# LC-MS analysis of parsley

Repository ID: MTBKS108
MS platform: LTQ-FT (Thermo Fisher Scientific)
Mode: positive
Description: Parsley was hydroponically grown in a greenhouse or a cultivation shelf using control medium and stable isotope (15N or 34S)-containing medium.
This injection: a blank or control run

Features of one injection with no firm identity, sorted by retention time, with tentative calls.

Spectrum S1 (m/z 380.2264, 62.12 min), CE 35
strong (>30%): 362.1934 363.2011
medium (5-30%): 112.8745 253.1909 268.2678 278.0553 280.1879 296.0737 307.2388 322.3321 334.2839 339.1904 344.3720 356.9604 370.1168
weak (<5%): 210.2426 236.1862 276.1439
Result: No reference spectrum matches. Formula candidates: C17H34NO8+, score 0.38. Precursor loses NH3 to 363.2011.

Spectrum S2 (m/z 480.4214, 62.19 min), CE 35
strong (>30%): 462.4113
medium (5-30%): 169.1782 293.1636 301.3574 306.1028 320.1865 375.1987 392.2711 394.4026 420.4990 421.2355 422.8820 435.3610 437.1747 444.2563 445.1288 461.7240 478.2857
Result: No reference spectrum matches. Formula candidates: C33H54NO+, score 0.23. Precursor loses H2O to 462.4113.

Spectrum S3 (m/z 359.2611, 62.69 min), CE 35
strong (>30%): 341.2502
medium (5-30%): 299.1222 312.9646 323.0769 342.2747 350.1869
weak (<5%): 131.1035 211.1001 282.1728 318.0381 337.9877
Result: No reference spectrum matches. Formula candidates: C20H39O3S+, score 0.10. Precursor loses H2O to 341.2502. The spectrum may be mixed.

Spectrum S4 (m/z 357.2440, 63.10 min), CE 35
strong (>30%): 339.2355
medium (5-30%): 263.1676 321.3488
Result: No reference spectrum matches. Formula candidates: C20H37O3S+, score 0.09. The spectrum may be mixed.

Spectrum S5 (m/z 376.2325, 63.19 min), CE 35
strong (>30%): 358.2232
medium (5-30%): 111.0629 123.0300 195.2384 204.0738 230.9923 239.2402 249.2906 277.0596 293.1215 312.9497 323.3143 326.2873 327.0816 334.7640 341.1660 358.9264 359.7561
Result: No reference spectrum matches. Formula candidates: C18H34NO7+, score 0.30. Precursor loses H2O to 358.2232. The spectrum may be mixed.

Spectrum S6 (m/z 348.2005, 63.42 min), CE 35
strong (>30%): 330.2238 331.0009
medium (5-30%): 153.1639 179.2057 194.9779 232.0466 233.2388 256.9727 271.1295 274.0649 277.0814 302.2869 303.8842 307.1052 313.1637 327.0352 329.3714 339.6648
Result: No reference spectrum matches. No confident formula. Precursor loses H2O + NH3 to 313.1637.

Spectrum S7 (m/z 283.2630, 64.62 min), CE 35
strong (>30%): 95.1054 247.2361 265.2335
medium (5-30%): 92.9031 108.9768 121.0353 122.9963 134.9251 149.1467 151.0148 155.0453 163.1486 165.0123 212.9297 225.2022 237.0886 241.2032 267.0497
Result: Best ion formula, uncertain: C18H35O2+. Much of the strong signal is not assigned to this ion.

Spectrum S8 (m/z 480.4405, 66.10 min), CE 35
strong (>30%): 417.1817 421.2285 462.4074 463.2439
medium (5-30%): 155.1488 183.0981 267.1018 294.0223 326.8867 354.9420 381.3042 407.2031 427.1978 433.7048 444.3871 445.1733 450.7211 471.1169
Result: Best ion formula, uncertain: C30H58NO3+. Much of the strong signal is not assigned to this ion. The spectrum may be mixed.
